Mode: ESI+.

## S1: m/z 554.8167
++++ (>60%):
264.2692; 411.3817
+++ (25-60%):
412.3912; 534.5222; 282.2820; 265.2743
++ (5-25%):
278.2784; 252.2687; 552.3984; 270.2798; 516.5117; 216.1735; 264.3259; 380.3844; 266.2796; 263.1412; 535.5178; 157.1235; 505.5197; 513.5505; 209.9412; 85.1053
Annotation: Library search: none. Formula: undetermined. Fragments with one fitting formula: 157.1235 C9H17O2+. tR 564 s.

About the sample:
Organism listed for the study: Homo sapiens
Acquired on: maXis
Preparation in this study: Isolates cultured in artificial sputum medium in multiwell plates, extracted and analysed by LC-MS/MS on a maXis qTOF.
Medium: artificial sputum medium
Material: culture
Study: CF Strains ASM Media
MassIVE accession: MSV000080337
